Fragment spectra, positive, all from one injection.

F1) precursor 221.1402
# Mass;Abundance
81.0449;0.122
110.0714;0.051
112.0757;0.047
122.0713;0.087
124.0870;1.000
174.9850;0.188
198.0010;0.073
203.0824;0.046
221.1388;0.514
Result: Likely formula C11H16N4O ([M+H]+, ion C11H17N4O+). (p = 0.74). It comes off at 1.3 min.
Peaks: 81.0449 C4H5N2+ loss of C7H12N2O; 110.0714 C5H8N3+ loss of C6H9NO; 112.0757 C6H10NO+ loss of C5H7N3; 122.0713 C6H8N3+ loss of C5H9NO; 124.0870 C6H10N3+ loss of C5H7NO; 221.1388 C11H17N4O+ (precursor)

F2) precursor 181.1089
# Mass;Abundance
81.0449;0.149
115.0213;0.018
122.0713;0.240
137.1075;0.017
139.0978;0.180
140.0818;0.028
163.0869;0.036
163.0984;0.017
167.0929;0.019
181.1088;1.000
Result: Tentatively N-[(4-amino-2-methylpyrimidin-5-yl)methyl]acetamide, CC(=O)NCc1cnc(C)nc1N (C8H12N4O, [M+H]+). Likely class: Diazines. (p = 0.65). It comes off at 0.9 min.
Chance of each structure for C8H12N4O [M+H]+: N-[(4-amino-2-methylpyrimidin-5-yl)methyl]acetamide, CC(=O)NCc1cnc(C)nc1N: 0.65; other: 0.35
Peaks: 81.0449 C4H5N2+ loss of C4H8N2O; 122.0713 C6H8N3+ loss of C2H5NO; 139.0978 C6H11N4+ loss of C2H2O; 140.0818 C6H10N3O+ loss of C2H3N; 163.0984 C8H11N4+ loss of H2O; 167.0929 C7H11N4O+ loss of CH2; 181.1088 C8H13N4O+ (precursor)

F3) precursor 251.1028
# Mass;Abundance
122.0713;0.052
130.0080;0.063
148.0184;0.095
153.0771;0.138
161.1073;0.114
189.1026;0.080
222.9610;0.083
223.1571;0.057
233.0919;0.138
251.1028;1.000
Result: Best ion formula, uncertain: C12H15N2O4+. (p = 0.72). It comes off at 1.3 min.
Peaks: 161.1073 C10H13N2+ loss of C2H2O4; 189.1026 C11H13N2O+ loss of CH2O3; 233.0919 C12H13N2O3+ loss of H2O; 251.1028 C12H15N2O4+ (precursor)

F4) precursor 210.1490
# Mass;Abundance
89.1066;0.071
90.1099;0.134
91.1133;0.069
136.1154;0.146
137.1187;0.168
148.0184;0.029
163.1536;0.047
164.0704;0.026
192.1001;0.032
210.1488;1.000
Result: Best ion formula, uncertain: C12H20NO2+. It comes off at 1.9 min.

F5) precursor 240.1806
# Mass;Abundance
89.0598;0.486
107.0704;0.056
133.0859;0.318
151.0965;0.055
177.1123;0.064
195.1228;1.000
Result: Likely 3,6,9,12-Tetraoxatetradecan-1-ol, CCOCCOCCOCCOCCO (C10H22O5, [M+NH4]+). (p = 0.72). It comes off at 1.7 min.
Chance of each structure for C10H22O5 [M+NH4]+: 3,6,9,12-Tetraoxatetradecan-1-ol, CCOCCOCCOCCOCCO: 0.72; other: 0.28
Peaks: 89.0598 C4H9O2+ loss of C6H17NO3; 107.0704 C4H11O3+ loss of C6H15NO2; 151.0965 C6H15O4+ loss of C4H11NO; 177.1123 C8H17O4+ loss of C2H9NO; 195.1228 C8H19O5+ loss of C2H7N

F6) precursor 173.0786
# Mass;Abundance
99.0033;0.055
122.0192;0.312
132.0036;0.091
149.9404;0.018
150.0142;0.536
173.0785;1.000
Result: Best ion formula, uncertain: C6H14NaO4+. This scan alone may not settle the call. It comes off at 1.0 min.

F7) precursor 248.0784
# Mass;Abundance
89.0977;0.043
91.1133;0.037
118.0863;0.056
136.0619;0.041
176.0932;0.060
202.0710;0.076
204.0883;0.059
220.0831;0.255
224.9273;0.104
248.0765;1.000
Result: Best ion formula, uncertain: C10H10N5O3+. (p = 0.82). It comes off at 0.9 min.
Peaks: 136.0619 C5H6N5+ loss of C5H4O3; 176.0932 C8H10N5+ loss of C2O3; 204.0883 C9H10N5O+ loss of CO2; 220.0831 C9H10N5O2+ loss of CO; 248.0765 C10H10N5O3+ (precursor)

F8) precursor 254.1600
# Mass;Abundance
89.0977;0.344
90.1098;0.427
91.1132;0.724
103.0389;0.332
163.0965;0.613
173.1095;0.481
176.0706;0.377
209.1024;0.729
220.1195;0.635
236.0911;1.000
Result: Ion formula C10H24NO6+; adduct and structure open. This scan alone may not settle the call. It comes off at 1.7 min.

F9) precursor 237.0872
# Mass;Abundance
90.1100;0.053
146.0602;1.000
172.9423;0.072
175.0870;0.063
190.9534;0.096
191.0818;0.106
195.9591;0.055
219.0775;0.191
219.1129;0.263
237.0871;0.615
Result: Likely formula C11H12N2O4 ([M+H]+, ion C11H13N2O4+). This scan alone may not settle the call. (p = 0.74). It comes off at 1.1 min.
Peaks: 146.0602 C9H8NO+ loss of C2H5NO3; 175.0870 C10H11N2O+ loss of CH2O3; 191.0818 C10H11N2O2+ loss of CH2O2; 219.0775 C11H11N2O3+ loss of H2O; 237.0871 C11H13N2O4+ (precursor)

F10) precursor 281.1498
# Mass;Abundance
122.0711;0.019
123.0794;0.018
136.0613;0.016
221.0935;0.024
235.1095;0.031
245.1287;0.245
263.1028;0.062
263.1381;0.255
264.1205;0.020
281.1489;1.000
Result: Ion formula C14H21N2O4+; adduct and structure open. This scan alone may not settle the call. It comes off at 2.1 min.

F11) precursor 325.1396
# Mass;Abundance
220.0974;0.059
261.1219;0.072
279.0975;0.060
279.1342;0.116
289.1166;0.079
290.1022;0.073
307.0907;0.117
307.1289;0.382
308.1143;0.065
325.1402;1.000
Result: Likely formula C15H20N2O6 ([M+H]+, ion C15H21N2O6+). (p = 0.74). It comes off at 2.2 min.
Peaks: 220.0974 C12H14NO3+ loss of C3H7NO3; 279.0975 C13H15N2O5+ loss of C2H6O; 279.1342 C14H19N2O4+ loss of CH2O2; 290.1022 C15H16NO5+ loss of H2O + NH3; 307.1289 C15H19N2O5+ loss of H2O; 325.1402 C15H21N2O6+ (precursor)

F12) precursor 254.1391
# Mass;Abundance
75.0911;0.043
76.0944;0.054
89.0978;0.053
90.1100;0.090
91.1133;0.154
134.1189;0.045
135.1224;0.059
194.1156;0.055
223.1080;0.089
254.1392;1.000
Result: Best ion formula, uncertain: C13H20NO4+. This ion alone may not settle the call. It comes off at 1.0 min.

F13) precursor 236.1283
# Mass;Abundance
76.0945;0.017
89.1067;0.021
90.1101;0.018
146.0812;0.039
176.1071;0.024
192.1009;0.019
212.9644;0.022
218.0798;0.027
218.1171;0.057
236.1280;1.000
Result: Ion formula C13H18NO3+; adduct and structure open. It comes off at 1.2 min.

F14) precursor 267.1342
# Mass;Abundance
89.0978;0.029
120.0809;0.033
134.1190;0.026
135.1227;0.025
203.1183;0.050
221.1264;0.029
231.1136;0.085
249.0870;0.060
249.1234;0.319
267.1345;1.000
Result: Likely formula C13H18N2O4 ([M+H]+, ion C13H19N2O4+). (p = 0.81). It comes off at 1.3 min.
Peaks: 120.0809 C8H10N+ loss of C5H9NO4; 203.1183 C12H15N2O+ loss of CH2O2 + H2O; 231.1136 C13H15N2O2+ loss of 2 H2O; 249.1234 C13H17N2O3+ loss of H2O; 267.1345 C13H19N2O4+ (precursor)

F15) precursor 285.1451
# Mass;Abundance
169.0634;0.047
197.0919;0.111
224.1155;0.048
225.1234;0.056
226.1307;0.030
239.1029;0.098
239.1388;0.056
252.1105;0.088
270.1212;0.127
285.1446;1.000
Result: Likely Palythene, CC=CNC1=C(OC)C(=NCC(=O)O)CC(O)(CO)C1 (C13H20N2O5, [M+H]+). (p = 0.72). It comes off at 0.9 min.
Chance of each structure for C13H20N2O5 [M+H]+: Palythene, CC=CNC1=C(OC)C(=NCC(=O)O)CC(O)(CO)C1: 0.72; other: 0.28
Peaks: 197.0919 C9H13N2O3+ loss of C4H8O2; 224.1155 C11H16N2O3+•; 225.1234 C11H17N2O3+ loss of C2H4O2; 226.1307 C11H18N2O3+•; 239.1029 C11H15N2O4+ loss of C2H6O; 239.1388 C12H19N2O3+ loss of CH2O2; 252.1105 C12H16N2O4+•; 270.1212 C12H18N2O5+•; 285.1446 C13H21N2O5+ (precursor)

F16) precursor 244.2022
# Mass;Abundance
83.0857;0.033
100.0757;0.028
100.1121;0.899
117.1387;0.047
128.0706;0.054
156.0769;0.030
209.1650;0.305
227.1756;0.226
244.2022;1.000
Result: Tentatively N'-(6-aminohexyl)hexanediamide, NCCCCCCNC(=O)CCCCC(N)=O (C12H25N3O2, [M+H]+). (p = 0.52). It comes off at 1.1 min.
Chance of each structure for C12H25N3O2 [M+H]+: N'-(6-aminohexyl)hexanediamide, NCCCCCCNC(=O)CCCCC(N)=O: 0.52; other: 0.48
Peaks: 100.1121 C6H14N+ loss of C6H12N2O2; 117.1387 C6H17N2+ loss of C6H9NO2; 128.0706 C6H10NO2+ loss of C6H16N2; 209.1650 C12H21N2O+ loss of H2O + NH3; 227.1756 C12H23N2O2+ loss of NH3; 244.2022 C12H26N3O2+ (precursor)

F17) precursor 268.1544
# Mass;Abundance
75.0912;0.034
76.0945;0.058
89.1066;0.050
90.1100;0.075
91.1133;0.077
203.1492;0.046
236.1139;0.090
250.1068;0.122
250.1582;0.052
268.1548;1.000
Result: Best ion formula, uncertain: C14H22NO4+. It comes off at 2.1 min.

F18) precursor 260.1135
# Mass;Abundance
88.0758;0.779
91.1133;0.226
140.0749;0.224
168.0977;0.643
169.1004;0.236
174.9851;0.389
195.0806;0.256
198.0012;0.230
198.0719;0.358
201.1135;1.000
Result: Best ion formula, uncertain: C11H18NO6+. This scan alone may not settle the call. It comes off at 0.9 min.

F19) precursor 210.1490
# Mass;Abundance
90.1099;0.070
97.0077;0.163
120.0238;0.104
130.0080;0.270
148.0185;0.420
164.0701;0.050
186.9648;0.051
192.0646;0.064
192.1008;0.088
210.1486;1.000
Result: Best ion formula, uncertain: C12H20NO2+. It comes off at 1.1 min.

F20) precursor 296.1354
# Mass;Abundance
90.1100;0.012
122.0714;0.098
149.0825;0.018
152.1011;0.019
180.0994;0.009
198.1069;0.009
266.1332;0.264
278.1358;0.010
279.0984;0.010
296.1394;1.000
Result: Small ions: 149.0825 C7H9N4+, 122.0714 C6H8N3+. It comes off at 1.2 min.

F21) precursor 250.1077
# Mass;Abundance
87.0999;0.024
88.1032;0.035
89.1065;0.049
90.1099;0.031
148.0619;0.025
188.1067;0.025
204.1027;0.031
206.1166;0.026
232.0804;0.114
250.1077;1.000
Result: Ion formula C13H16NO4+; adduct and structure open. This scan alone may not settle the call. It comes off at 1.0 min.

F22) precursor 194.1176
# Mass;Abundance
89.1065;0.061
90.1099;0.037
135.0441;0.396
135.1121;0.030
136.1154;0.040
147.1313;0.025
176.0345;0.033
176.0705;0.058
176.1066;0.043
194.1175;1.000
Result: Likely formula C11H15NO2 ([M+H]+, ion C11H16NO2+). This scan alone may not settle the call. (p = 0.74). It comes off at 1.9 min.
Peaks: 135.0441 C8H7O2+ loss of C3H9N; 176.1066 C11H14NO+ loss of H2O; 194.1175 C11H16NO2+ (precursor)

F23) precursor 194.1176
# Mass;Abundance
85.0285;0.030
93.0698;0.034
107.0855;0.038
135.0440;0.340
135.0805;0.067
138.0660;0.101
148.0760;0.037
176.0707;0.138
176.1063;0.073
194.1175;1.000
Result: Likely formula C11H15NO2 ([M+H]+, ion C11H16NO2+). (p = 0.78). It comes off at 1.5 min.
Peaks: 85.0285 C4H5O2+ loss of C7H11N; 93.0698 C7H9+ loss of C4H7NO2; 107.0855 C8H11+ loss of C3H5NO2; 135.0440 C8H7O2+ loss of C3H9N; 135.0805 C9H11O+ loss of C2H5NO; 148.0760 C9H10NO+ loss of C2H6O; 176.1063 C11H14NO+ loss of H2O; 194.1175 C11H16NO2+ (precursor)

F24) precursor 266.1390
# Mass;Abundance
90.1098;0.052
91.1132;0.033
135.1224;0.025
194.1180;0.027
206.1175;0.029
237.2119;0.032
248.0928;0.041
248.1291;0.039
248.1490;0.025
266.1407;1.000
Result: Losses from the precursor: H2O to 248.1291, C2H4O2 to 206.1175. It comes off at 1.0 min.

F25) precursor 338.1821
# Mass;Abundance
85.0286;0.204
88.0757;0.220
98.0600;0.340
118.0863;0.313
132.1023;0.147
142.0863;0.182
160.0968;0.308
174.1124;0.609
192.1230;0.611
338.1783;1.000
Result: Small ions: 174.1124 C8H16NO3+, 160.0968 C7H14NO3+, 142.0863 C7H12NO2+, 132.1023 C6H14NO2+, 118.0863 C5H12NO2+, 98.0600 C5H8NO+, 88.0757 C4H10NO+, 85.0286 C4H5O2+. It comes off at 0.9 min.

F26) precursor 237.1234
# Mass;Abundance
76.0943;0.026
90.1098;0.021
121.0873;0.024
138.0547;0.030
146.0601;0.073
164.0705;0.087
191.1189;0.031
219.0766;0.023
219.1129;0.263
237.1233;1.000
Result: Likely formula C12H16N2O3 ([M+H]+, ion C12H17N2O3+). (p = 0.81). It comes off at 1.7 min.
Peaks: 138.0547 C7H8NO2+ loss of C5H9NO; 146.0601 C9H8NO+ loss of C3H9NO2; 164.0705 C9H10NO2+ loss of C3H7NO; 191.1189 C11H15N2O+ loss of CH2O2; 219.1129 C12H15N2O2+ loss of H2O; 237.1233 C12H17N2O3+ (precursor)

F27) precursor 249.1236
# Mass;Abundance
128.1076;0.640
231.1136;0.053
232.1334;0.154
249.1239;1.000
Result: Best ion formula, uncertain: C13H17N2O3+. (p = 0.80). It comes off at 1.9 min.
Peaks: 128.1076 C7H14NO+ loss of C6H3NO2; 231.1136 C13H15N2O2+ loss of H2O; 249.1239 C13H17N2O3+ (precursor)

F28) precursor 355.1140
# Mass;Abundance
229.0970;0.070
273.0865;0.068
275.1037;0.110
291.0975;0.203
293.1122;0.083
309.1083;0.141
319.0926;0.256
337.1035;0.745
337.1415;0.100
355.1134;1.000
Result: Likely formula C15H18N2O8 ([M+H]+, ion C15H19N2O8+). (p = 0.86). It comes off at 1.0 min.
Chance of each structure for C15H18N2O8 [M+H]+: O=C(O)CCCC(NC=CC1=CC(C(=O)O)=NC(C(=O)O)C1)C(=O)O (in silico): 0.08; Nc1c(CC(=O)O)c(N)c(CC(=O)O)c(CC(=O)O)c1CCC(=O)O: 0.04; Nc1c(CCC(=O)O)c(CC(=O)O)c(N)c(CC(=O)O)c1CC(=O)O: 0.03; other: 0.85
Peaks: 229.0970 C13H13N2O2+ loss of C2H6O6; 273.0865 C14H13N2O4+ loss of CH6O4; 275.1037 C14H15N2O4+ loss of CH4O4; 291.0975 C14H15N2O5+ loss of CH2O2 + H2O; 309.1083 C14H17N2O6+ loss of CH2O2; 319.0926 C15H15N2O6+ loss of 2 H2O; 337.1035 C15H17N2O7+ loss of H2O; 355.1134 C15H19N2O8+ (precursor)

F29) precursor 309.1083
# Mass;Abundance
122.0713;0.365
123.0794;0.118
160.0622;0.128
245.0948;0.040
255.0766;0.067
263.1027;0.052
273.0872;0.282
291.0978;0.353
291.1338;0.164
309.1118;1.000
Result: Losses from the precursor: H2O to 291.0978, 2 H2O to 273.0872, CH2O2 to 263.1027, 3 H2O to 255.0766. Small ions: 160.0622 C7H6N5+, 122.0713 C6H8N3+. It comes off at 1.3 min.

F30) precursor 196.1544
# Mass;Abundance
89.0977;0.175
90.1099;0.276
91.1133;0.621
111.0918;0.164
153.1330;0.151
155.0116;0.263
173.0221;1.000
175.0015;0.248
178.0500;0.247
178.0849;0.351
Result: Small ions: 111.0918 C6H11N2+. It comes off at 1.1 min.

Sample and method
Source given for the study: environmental samples
MS platform: Q Exactive
Sample metadata: material: seawater dissolved organic matter extract; setting: dark incubation experiment; extract: PPL solid-phase extraction, methanol eluate; time: initial
Data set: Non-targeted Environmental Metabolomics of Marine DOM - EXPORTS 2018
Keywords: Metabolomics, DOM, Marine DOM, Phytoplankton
